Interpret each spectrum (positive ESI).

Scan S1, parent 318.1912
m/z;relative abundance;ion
83.061;55;
113.060;999;C6H9O2+
201.103;105;
Annotation: Tentative composition C15H28NO6+. Estimated probability 0.84. tR 544 s.

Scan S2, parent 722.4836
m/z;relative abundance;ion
163.076;97;C10H11O2+
173.133;95;C13H17+
187.149;53;C14H19+
215.144;68;C15H19O+
233.154;441;C15H21O2+
239.180;41;C18H23+
257.190;89;C18H25O+
271.207;104;C19H27O+
275.201;45;C18H27O2+
281.191;97;C20H25O+
289.216;48;C19H29O2+
299.201;498;C20H27O2+
317.211;554;C20H29O3+
335.222;663;C20H31O4+
352.249;107;C20H34NO4+
370.259;999;C20H36NO5+
375.216;50;C22H31O5+
Annotation: [2M+NH4]+ of C20H32O5; probably Prostaglandin E2, CCCCCC(O)C=CC1C(O)CC(=O)C1CC=CCCCC(=O)O or a near isomer. Likely class: Fatty Acyls. Another ion of the same compound would help confirm this. Estimated probability 0.80. tR 498 s.

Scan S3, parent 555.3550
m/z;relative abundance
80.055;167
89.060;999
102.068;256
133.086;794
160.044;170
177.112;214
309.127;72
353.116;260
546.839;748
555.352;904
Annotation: Fragments with one fitting formula: 133.086 C6H13O3+, 89.060 C4H9O2+. No formula scored well. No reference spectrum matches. tR 387 s.

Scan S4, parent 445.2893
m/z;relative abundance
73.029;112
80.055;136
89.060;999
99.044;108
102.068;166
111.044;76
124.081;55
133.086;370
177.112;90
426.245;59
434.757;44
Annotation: Fragments with one fitting formula: 133.086 C6H13O3+, 111.044 C6H7O2+, 99.044 C5H7O2+, 89.060 C4H9O2+, 73.029 C3H5O2+. No formula scored well. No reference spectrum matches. tR 350 s.

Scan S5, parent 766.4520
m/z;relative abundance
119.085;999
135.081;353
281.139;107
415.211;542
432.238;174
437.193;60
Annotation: Fragments with one fitting formula: 135.081 C9H11O+, 119.085 C9H11+. No formula scored well. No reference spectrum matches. tR 607 s.

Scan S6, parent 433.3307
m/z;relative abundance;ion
91.054;52;C7H7+
119.085;999;C9H11+
135.080;376;C9H11O+
281.138;75;
415.211;140;
Annotation: Tentative composition C27H45O4+. Estimated probability 0.52. tR 603 s.

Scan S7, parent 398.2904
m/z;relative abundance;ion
81.070;92;C6H9+
91.055;169;C7H7+
95.086;235;C7H11+
109.102;106;C8H13+
119.086;168;C9H11+
131.085;151;C10H11+
143.086;97;C11H11+
147.081;151;C10H11O+
159.081;123;C11H11O+
161.134;67;
173.134;110;C13H17+
185.133;72;C14H17+
191.144;147;C13H19O+
197.132;43;C15H17+
203.143;58;C14H19O+
215.144;87;C15H19O+
227.143;82;
245.155;174;
263.164;135;
327.232;501;C22H31O2+ (H9NO3 lost)
345.243;859;C22H33O3+ (2 H2O + NH3 lost)
363.253;999;C22H35O4+ (H2O + NH3 lost)
Annotation: Likely formula C22H36O5 ([M+NH4]+, ion C22H40NO5+). Likely class: Fatty Acyls. Estimated probability 0.80. tR 544 s.
Structure candidates for C22H36O5 [M+NH4]+, most likely first: C=CC(O)(CC=CC1C(O)CC(=O)C1CCCCCCC(=O)O)CCCC, p=0.12 | CCCCCC(O)C=CC1CC(C)(C)C(=O)C1CC(=O)CCCCC(=O)O, p=0.07 | CCCC(O)(CC=CC1C(=O)CC(O)C1CCCCCCC(=O)O)C1CC1, p=0.06 | Dihomo-PGI2, CCCCCC(O)C=CC1C(O)CC2OC(=CCCCCCC(=O)O)CC21, p=0.04 | CCCCCC(O)C=CC1C(CCCCCCC(=O)O)=C(C(C)=O)CC1O, p=0.04 | other, p=0.67

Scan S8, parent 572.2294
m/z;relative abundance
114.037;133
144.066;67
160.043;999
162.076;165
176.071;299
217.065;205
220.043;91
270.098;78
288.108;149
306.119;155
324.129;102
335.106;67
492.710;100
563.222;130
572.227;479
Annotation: Fragments with one fitting formula: 162.076 C6H12NO4+, 144.066 C6H10NO3+. No formula scored well. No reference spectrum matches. tR 89 s.

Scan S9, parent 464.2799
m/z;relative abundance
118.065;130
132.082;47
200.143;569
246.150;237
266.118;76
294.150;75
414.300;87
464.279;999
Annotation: Ranked ion formulas (unconfirmed): C29H38NO4+ 0.89. The first would be C29H37NO4 as [M+H]+. Under C29H38NO4+: assigned ions: 294.150 C19H20NO2+, 266.118 C17H16NO2+, 246.150 C15H20NO2+, 200.143 C14H18N+, 132.082 C9H10N+, 118.065 C8H8N+. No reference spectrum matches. tR 563 s.

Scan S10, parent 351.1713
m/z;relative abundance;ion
83.061;626;C4H7N2+
91.055;207;C7H7+
128.054;65;
160.044;63;
201.103;999;C12H13N2O+
319.144;328;C20H19N2O2+ (CH4O lost)
Annotation: Tentative composition C21H23N2O3+. Another ion of the same compound would help confirm this. Estimated probability 0.70. tR 424 s.

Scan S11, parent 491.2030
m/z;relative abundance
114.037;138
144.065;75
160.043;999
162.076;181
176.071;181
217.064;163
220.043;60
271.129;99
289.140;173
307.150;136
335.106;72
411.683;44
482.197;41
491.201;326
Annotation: Fragments with one fitting formula: 144.065 C6H10NO3+. Ranked ion formulas (unconfirmed): C25H35N2O4S2+ 0.21. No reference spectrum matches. tR 184 s.

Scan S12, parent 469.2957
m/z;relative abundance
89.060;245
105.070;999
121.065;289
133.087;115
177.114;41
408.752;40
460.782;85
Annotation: Fragments with one fitting formula: 133.087 C6H13O3+, 121.065 C8H9O+, 105.070 C8H9+, 89.060 C4H9O2+. No formula scored well. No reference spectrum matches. tR 625 s.

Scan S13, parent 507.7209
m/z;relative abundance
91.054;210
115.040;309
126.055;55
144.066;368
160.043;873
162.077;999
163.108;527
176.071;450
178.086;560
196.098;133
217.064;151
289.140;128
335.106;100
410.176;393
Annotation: Fragments with one fitting formula: 163.108 C6H15N2O3+, 144.066 C6H10NO3+, 126.055 C6H8NO2+, 115.040 C5H7O3+, 91.054 C7H7+. No formula scored well. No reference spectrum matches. tR 136 s.

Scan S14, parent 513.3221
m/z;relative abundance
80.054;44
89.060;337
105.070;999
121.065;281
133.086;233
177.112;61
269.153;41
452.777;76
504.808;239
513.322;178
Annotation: Fragments with one fitting formula: 105.070 C8H9+, 89.060 C4H9O2+. No formula scored well. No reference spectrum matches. tR 625 s.

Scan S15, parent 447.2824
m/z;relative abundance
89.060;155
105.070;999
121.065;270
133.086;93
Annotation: Fragments with one fitting formula: 121.065 C8H9O+, 105.070 C8H9+, 89.060 C4H9O2+. Ranked ion formulas (unconfirmed): C20H39N4O7+ 0.10. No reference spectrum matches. tR 624 s.

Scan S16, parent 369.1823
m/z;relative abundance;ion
83.061;594;C4H7N2+
91.055;312;C7H7+
136.076;152;C8H10NO+
141.071;44;C11H9+
160.043;88;
201.103;999;C12H13N2O+
219.113;71;C12H15N2O2+
261.023;103;
319.145;568;C20H19N2O2+ (CH6O2 lost)
Annotation: Likely formula C21H24N2O4 ([M+H]+, ion C21H25N2O4+). Estimated probability 0.87. tR 413 s.

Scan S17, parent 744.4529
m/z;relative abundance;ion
89.060;387;C4H9O2+
105.070;559;C8H9+
121.065;519;C8H9O+
133.086;210;C6H13O3+
147.080;121;C10H11O+
177.113;55;C8H17O4+
269.155;49;C18H21O2+
727.426;96;C38H63O13+ (NH3 lost)
744.451;999;precursor
Annotation: Likely formula C38H62O13 ([M+NH4]+, ion C38H66NO13+). Estimated probability 0.87. tR 621 s.

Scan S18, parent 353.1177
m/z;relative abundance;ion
83.061;668;C4H7N2+
91.055;451;C7H7+
100.040;152;C4H6NO2+
128.053;542;C6H10NS+
141.070;213;C11H9+
153.001;216;C7H5O2S+
160.043;779;C6H10NO2S+
174.059;492;C7H12NO2S+
201.103;999;C12H13N2O+
261.023;546;C13H9O4S+ (C3H12N2O lost)
263.122;69;C14H19N2OS+ (C2H2O4 lost)
273.092;381;C11H17N2O4S+ (C5H4O lost)
309.127;658;C15H21N2O3S+ (CO2 lost)
319.144;280;
353.117;166;precursor
Annotation: Likely formula C16H20N2O5S ([M+H]+, ion C16H21N2O5S+). Estimated probability 0.85. tR 414 s.
Structure candidates for C16H20N2O5S [M+H]+, most likely first: Benzylpenicilloic acid, CC1(C)SC(C(NC(=O)Cc2ccccc2)C(=O)O)NC1C(=O)O, p=0.47 | CC1(C)C(C(=O)O)N2C(=O)C(NC(=O)Cc3ccccc3)C2[SH]1O, p=0.13 | CC1(C)SCC(NC(=O)OCc2ccccc2)C(=O)NC1C(=O)O, p=0.04 | other, p=0.36

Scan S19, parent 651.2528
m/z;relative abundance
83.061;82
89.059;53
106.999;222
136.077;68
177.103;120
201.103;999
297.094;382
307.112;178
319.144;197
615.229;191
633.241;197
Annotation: Neutral losses: H2O to 633.241. Fragments with one fitting formula: 89.059 C4H9O2+, 83.061 C4H7N2+. No formula scored well. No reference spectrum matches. tR 356 s.

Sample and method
Sample origin: Mus musculus
MS platform: impact II
Preparation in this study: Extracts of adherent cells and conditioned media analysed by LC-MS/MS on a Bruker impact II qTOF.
Study design: Murine airway epithelial LA-4 cells and RAW264.7 macrophages were exposed to Burkholderia thailandensis at two multiplicities of infection and sampled at several times after exposure. Cell extracts and conditioned media were profiled by LC-MS/MS, alongside bacterial monocultures and unexposed cells.
Sample metadata: dose: MOI 20; time: 24 h post exposure; material: conditioned medium; strain: RAW264.7; treatment: exposed to B. thailandensis
Data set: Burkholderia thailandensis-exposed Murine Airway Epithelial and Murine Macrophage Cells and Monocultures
